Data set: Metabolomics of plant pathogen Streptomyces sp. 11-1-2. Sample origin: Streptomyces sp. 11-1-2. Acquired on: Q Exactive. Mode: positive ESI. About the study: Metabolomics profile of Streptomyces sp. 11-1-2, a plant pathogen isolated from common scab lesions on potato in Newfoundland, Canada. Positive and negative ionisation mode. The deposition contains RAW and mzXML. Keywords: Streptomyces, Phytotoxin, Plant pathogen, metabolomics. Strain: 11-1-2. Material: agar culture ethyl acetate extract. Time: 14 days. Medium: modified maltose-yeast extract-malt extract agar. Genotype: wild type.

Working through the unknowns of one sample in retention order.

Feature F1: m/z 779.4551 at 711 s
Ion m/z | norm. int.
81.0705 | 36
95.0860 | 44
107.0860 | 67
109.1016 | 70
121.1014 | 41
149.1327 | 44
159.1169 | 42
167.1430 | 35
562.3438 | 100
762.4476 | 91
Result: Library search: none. No formula scored well. By mass alone: 159.1169 C12H15+, 149.1327 C11H17+, 109.1016 C8H13+, 107.0860 C8H11+, 95.0860 C7H11+.

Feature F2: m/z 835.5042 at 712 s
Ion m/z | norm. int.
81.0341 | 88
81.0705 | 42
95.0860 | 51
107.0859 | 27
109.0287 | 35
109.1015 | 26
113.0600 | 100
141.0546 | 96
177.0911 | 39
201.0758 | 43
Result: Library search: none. No formula scored well. By mass alone: 141.0546 C7H9O3+, 113.0600 C6H9O2+, 95.0860 C7H11+, 81.0705 C6H9+, 81.0341 C5H5O+.

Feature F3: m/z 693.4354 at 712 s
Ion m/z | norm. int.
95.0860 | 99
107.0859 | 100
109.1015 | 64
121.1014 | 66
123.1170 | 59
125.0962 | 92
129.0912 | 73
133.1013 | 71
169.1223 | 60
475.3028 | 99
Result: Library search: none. No formula scored well. By mass alone: 133.1013 C10H13+, 129.0912 C7H13O2+, 125.0962 C8H13O+, 107.0859 C8H11+, 95.0860 C7H11+.

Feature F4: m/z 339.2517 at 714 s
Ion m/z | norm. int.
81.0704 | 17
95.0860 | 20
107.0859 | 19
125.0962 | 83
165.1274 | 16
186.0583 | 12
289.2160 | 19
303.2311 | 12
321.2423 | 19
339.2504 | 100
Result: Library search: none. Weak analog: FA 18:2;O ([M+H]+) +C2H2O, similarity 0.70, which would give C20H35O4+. Formula candidates: C20H35O4+ (78% of fragment height). Top candidate: [M+H]+ of C20H34O4. Assuming C20H35O4+: fragments: 125.0962 C8H13O+, 95.0860 C7H11+. Mass differences fit H2O to 321.2423, 2 H2O to 303.2311.

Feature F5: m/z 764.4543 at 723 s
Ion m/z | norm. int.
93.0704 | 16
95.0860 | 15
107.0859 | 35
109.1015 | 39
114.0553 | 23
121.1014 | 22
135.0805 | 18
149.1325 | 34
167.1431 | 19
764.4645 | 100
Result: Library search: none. No formula scored well. By mass alone: 149.1325 C11H17+, 121.1014 C9H13+, 114.0553 C5H8NO2+, 109.1015 C8H13+, 107.0859 C8H11+.

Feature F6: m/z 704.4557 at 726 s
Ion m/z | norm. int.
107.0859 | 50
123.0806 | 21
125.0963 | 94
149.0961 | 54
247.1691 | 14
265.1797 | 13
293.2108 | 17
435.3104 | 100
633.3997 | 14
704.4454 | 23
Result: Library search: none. Formula candidates: C36H66NO12+ (96% of fragment height). By mass alone: 149.0961 C10H13O+, 125.0963 C8H13O+, 123.0806 C8H11O+, 107.0859 C8H11+.

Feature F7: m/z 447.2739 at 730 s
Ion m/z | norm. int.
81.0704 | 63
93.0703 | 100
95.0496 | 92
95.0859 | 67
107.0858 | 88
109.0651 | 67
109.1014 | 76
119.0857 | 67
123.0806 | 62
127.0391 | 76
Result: Fragments: 127.0391 C6H7O3+, 107.0858 C8H11+, 95.0496 C6H7O+, 93.0703 C7H9+. Best ion formula, uncertain: C26H39O6+.

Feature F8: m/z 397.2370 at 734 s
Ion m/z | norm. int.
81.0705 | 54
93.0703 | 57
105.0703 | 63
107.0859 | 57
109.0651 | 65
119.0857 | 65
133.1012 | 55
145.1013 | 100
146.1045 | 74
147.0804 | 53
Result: Main product ions: 145.1013 C11H13+, 119.0857 C9H11+, 109.0651 C7H9O+, 107.0859 C8H11+, 105.0703 C8H9+, 93.0703 C7H9+. Best ion formula, uncertain: C25H33O4+.
Structure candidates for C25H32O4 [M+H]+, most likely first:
- 0.15 CC(C=CC=C(C)CCCc1ccoc1)=CCCC(C)C=C1OC(=O)C(C)=C1O
- 0.09 CC(=CC1C=C(C)C2CCC(C)C2C12OC(O)=C(C)C2=O)CCCc1ccoc1
- 0.04 CC(=CC=CC1(C)CCCc2ccoc21)CCCC(C)C=C1OC(=O)C(C)=C1O
- 0.72 not listed

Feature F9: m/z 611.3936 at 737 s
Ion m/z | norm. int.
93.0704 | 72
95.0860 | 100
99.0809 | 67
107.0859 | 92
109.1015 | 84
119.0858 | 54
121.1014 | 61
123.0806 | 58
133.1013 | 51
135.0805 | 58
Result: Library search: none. Formula candidates: C37H55O7+ (100% of fragment height). Top candidate: [M+H]+ of C37H54O7. Assuming C37H55O7+: assigned ions: 121.1014 C9H13+, 109.1015 C8H13+, 107.0859 C8H11+, 99.0809 C6H11O+, 95.0860 C7H11+, 93.0704 C7H9+.

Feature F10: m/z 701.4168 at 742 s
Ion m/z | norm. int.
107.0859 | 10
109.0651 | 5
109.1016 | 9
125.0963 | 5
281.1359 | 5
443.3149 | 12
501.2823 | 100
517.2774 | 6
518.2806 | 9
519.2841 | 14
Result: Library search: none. No formula scored well. By mass alone: 125.0963 C8H13O+, 109.1016 C8H13+, 107.0859 C8H11+.

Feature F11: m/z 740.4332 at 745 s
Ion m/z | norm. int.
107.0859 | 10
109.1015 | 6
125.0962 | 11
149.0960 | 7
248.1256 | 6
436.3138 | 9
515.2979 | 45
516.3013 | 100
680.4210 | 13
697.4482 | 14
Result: Best ion formula, uncertain: C40H63NNaO10+.

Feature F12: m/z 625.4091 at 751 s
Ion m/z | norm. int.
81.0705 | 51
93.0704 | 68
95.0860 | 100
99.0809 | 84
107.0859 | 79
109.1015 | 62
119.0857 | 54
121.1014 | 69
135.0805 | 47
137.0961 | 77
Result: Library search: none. Formula candidates: C38H57O7+ (100% of fragment height). Top candidate: [M+H]+ of C38H56O7. Assuming C38H57O7+: assigned ions: 137.0961 C9H13O+, 107.0859 C8H11+, 99.0809 C6H11O+, 95.0860 C7H11+.

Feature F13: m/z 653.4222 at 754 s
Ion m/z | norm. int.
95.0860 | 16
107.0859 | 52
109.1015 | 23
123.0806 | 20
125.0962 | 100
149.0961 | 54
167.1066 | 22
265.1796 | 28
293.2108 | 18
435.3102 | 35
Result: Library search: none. No formula scored well. By mass alone: 149.0961 C10H13O+, 125.0962 C8H13O+, 123.0806 C8H11O+, 109.1015 C8H13+, 107.0859 C8H11+.

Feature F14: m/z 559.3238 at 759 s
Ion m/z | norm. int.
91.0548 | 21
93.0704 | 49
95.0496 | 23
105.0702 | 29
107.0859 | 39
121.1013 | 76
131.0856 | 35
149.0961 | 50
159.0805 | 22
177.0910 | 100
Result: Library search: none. Formula candidates: C25H52O11P+ (96% of fragment height); C30H48NaO8+ (96% of fragment height). By mass alone: 149.0961 C10H13O+, 131.0856 C10H11+, 121.1013 C9H13+, 107.0859 C8H11+, 93.0704 C7H9+.

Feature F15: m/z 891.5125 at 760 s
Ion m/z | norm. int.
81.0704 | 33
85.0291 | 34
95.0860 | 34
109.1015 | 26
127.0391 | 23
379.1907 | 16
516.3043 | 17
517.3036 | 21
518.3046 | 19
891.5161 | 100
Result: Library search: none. No formula scored well. By mass alone: 127.0391 C6H7O3+, 109.1015 C8H13+, 95.0860 C7H11+, 85.0291 C4H5O2+, 81.0704 C6H9+.
